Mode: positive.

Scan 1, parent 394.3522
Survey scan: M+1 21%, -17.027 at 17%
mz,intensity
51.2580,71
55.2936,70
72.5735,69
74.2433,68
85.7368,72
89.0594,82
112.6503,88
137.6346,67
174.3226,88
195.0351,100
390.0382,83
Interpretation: Ion formula C21H48NO5+; adduct and structure open. This scan alone may not settle the call. Much of the strong signal is not assigned to this ion. It comes off at 0.7 min. Energy setting: 50.

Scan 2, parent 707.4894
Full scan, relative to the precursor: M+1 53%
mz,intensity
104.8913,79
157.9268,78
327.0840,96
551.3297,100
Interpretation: Ion formula probably C35H72NaO12+. This ion alone may not settle the call. Much of the strong signal is not assigned to this ion. It comes off at 0.7 min. Energy setting: 50.

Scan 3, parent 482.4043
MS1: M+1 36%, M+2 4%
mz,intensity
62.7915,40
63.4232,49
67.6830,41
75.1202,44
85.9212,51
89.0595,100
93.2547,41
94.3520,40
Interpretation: Ion formula C25H56NO7+; adduct and structure open. This scan alone may not settle the call. Much of the strong signal is not assigned to this ion. It comes off at 0.7 min. Energy setting: 50.

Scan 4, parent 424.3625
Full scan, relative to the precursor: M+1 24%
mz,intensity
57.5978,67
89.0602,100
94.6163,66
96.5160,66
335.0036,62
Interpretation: Ion formula C22H50NO6+; adduct and structure open. This scan alone may not settle the call. Much of the strong signal is not assigned to this ion. It comes off at 0.7 min. Energy setting: 50.

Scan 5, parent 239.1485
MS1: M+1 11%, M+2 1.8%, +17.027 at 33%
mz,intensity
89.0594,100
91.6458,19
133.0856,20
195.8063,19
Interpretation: C10H23O6+; most likely C10H22O6 as [M+H]+. No structure assigned. It comes off at 0.7 min. Energy setting: 50.
Chance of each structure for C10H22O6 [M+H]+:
pentaethylene glycol, OCCOCCOCCOCCOCCO: 0.46
not listed: 0.54
Assigned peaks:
89.0594 C4H9O2+
133.0856 C6H13O3+

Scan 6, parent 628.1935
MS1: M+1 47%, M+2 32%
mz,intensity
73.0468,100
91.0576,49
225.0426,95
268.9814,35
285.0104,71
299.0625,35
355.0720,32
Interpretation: Reads as siloxane background ion. It comes off at 0.7 min. Energy setting: 50.

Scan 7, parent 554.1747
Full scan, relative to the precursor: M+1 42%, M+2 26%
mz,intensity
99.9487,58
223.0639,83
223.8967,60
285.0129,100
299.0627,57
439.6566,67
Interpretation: Reads as siloxane background ion. This scan alone may not settle the call. It comes off at 0.7 min. Energy setting: 50.

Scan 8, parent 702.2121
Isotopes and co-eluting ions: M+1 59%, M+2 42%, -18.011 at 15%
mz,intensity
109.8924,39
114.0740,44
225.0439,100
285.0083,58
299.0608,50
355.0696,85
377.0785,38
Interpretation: Reads as siloxane background ion. It comes off at 0.7 min. Energy setting: 50.

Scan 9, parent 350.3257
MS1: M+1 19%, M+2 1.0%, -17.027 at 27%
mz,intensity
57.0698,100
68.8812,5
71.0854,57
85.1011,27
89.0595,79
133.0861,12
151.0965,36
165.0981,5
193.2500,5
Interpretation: [M+NH4]+ of C19H40O4; a weak lead is 2-[2-(2-tridecoxyethoxy)ethoxy]ethanol, CCCCCCCCCCCCCOCCOCCOCCO or something close to it. Likely class: Organooxygen compounds. It comes off at 0.7 min. Energy setting: 50.
Chance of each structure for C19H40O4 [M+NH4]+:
2-[2-(2-tridecoxyethoxy)ethoxy]ethanol, CCCCCCCCCCCCCOCCOCCOCCO: 0.57
2-[2-[2-(11-methyldodecoxy)ethoxy]ethoxy]ethanol, CC(C)CCCCCCCCCCOCCOCCOCCO: 0.07
not listed: 0.36
Assigned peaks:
57.0698 C4H9+
71.0854 C5H11+
85.1011 C6H13+
151.0965 C6H15O4+

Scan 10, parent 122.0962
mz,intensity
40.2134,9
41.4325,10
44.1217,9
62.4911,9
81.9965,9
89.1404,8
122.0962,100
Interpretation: Ion formula C8H12N+; adduct and structure open. This scan alone may not settle the call. The spectrum may be mixed. It comes off at 0.7 min. Energy setting: 50.

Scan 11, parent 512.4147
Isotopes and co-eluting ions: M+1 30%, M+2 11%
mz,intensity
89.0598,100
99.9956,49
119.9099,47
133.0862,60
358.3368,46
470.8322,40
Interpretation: Ion formula probably C26H58NO8+. It comes off at 0.7 min. Energy setting: 50.

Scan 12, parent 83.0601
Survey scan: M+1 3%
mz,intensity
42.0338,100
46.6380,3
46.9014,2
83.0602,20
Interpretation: Ion formula C4H7N2+; adduct and structure open. This scan alone may not settle the call. It comes off at 0.7 min. Energy setting: 50.
Assigned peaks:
42.0338 C2H4N+ (C2H3N lost)
83.0602 precursor

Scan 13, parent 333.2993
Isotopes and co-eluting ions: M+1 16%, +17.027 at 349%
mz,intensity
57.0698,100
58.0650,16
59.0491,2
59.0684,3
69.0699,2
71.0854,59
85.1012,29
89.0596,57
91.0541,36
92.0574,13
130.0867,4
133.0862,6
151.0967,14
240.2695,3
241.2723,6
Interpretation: [M+H]+ of C19H40O4; a weak lead is 2-[2-(2-tridecoxyethoxy)ethoxy]ethanol, CCCCCCCCCCCCCOCCOCCOCCO or something close to it. Likely class: Organooxygen compounds. It comes off at 0.7 min. Energy setting: 50.
Chance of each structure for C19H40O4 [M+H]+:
2-[2-(2-tridecoxyethoxy)ethoxy]ethanol, CCCCCCCCCCCCCOCCOCCOCCO: 0.57
2-[2-[2-(11-methyldodecoxy)ethoxy]ethoxy]ethanol, CC(C)CCCCCCCCCCOCCOCCOCCO: 0.06
not listed: 0.37
Assigned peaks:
57.0698 C4H9+
71.0854 C5H11+
85.1012 C6H13+
91.0541 C7H7+
151.0967 C6H15O4+

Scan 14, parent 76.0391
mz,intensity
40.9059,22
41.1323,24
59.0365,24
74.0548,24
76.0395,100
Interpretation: C2H6NO2+; most likely C2H5NO2 as [M+H]+. No structure assigned. It comes off at 0.7 min. Energy setting: 50.

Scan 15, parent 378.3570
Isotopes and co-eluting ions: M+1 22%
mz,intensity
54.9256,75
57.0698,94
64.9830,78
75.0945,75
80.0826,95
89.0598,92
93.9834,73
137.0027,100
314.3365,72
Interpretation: Ion formula C21H48NO4+; adduct and structure open. This scan alone may not settle the call. Much of the strong signal is not assigned to this ion. It comes off at 0.7 min. Energy setting: 50.

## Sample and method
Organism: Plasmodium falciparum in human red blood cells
Acquired on: Thermo Orbitrap Exploris 240
Material: red blood cells
Strain: PfD7-GFP
Health: infected
Dose: 41 µM
Time: 8 h
Sample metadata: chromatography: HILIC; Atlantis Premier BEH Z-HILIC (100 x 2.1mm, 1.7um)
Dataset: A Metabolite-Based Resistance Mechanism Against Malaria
